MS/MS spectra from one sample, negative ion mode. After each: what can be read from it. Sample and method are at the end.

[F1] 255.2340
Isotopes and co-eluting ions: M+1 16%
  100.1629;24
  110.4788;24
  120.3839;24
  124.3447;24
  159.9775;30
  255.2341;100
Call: Ion formula probably C16H31O2-. This scan alone may not settle the call. Some main peaks are unassigned, so the spectrum may be mixed. It comes off at 2.4 min. Energy setting: 30.

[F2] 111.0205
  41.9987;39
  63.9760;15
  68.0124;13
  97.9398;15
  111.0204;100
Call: Composition C4H3N2O2-; not identified further. It comes off at 2.4 min. Energy setting: 30.

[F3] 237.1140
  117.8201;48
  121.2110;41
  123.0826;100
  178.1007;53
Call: Likely formula C13H18O4 ([M-H]-, ion C13H17O4-). This scan alone may not settle the call. The spectrum may be mixed. It comes off at 2.4 min. Energy setting: 30.
Peak formulas, by exact mass: 178.1007 C11H14O2-•; 123.0826 C8H11O-

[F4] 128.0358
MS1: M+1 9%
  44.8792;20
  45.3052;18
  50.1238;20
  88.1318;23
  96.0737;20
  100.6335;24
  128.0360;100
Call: Composition C5H6NO3-; not identified further. This scan alone may not settle the call. Some main peaks are unassigned, so the spectrum may be mixed. It comes off at 2.4 min. Energy setting: 30.

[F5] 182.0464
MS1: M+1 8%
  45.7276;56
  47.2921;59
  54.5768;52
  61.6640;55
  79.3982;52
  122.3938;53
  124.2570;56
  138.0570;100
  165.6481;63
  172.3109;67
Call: Composition C8H8NO4-; not identified further. This scan alone may not settle the call. Some main peaks are unassigned, so the spectrum may be mixed. It comes off at 2.5 min. Energy setting: 30.

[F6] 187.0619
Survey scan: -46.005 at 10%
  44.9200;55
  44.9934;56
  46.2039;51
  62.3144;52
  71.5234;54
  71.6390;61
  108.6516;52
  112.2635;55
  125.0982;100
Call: Composition C8H11O5-; not identified further. This scan alone may not settle the call. Some main peaks are unassigned, so the spectrum may be mixed. It comes off at 2.4 min. Energy setting: 30.

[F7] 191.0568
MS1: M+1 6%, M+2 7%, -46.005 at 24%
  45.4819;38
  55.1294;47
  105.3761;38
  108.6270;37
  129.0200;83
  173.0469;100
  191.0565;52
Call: Composition C7H11O6-; not identified further. This scan alone may not settle the call. It comes off at 2.4 min. Energy setting: 30.
Peak formulas, by exact mass: 191.0565 C7H11O6- (precursor); 173.0469 C7H9O5- (loss of H2O); 129.0200 C5H5O4- (loss of C2H6O2)

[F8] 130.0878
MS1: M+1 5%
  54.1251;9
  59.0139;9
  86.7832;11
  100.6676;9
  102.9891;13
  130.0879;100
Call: Composition C6H12NO2-; not identified further. This scan alone may not settle the call. It comes off at 2.4 min. Energy setting: 30.

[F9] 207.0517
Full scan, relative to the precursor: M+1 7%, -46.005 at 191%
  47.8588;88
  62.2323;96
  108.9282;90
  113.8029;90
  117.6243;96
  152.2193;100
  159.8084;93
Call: Composition C7H11O7-; not identified further. This scan alone may not settle the call. Some main peaks are unassigned, so the spectrum may be mixed. It comes off at 2.4 min. Energy setting: 30.

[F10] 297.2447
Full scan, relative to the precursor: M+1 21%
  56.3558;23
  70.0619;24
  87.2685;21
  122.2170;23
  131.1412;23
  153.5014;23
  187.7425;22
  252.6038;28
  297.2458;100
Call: Ion formula probably C18H33O3-. This scan alone may not settle the call. Some main peaks are unassigned, so the spectrum may be mixed. It comes off at 2.4 min. Energy setting: 30.

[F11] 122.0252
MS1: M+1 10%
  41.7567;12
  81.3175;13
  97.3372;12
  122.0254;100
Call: Composition C6H4NO2-; not identified further. This scan alone may not settle the call. It comes off at 2.5 min. Energy setting: 30.

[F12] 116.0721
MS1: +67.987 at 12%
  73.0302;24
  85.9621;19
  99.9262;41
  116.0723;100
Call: Likely formula C5H11NO2 ([M-H]-, ion C5H10NO2-). It comes off at 2.5 min. Energy setting: 30.

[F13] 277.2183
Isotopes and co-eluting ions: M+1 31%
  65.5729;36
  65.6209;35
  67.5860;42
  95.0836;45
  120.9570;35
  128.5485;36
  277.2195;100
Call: Ion formula probably C18H29O2-. This scan alone may not settle the call. Some main peaks are unassigned, so the spectrum may be mixed. It comes off at 2.5 min. Energy setting: 30.

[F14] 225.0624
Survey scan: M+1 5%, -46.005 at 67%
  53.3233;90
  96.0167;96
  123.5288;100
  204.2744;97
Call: Composition C7H13O8-; not identified further. This scan alone may not settle the call. Some main peaks are unassigned, so the spectrum may be mixed. It comes off at 2.4 min. Energy setting: 30.

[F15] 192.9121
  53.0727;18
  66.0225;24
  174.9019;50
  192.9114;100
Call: Reads as inorganic or metal-containing ion. This scan alone may not settle the call. It comes off at 2.4 min. Energy setting: 30.

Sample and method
Acquired on: Thermo Orbitrap Exploris 120
Group: thermophile
Method: negative ion mode
Treatment: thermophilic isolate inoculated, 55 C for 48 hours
Strain: isolate BR2
Material: sterilized milk culture
Sample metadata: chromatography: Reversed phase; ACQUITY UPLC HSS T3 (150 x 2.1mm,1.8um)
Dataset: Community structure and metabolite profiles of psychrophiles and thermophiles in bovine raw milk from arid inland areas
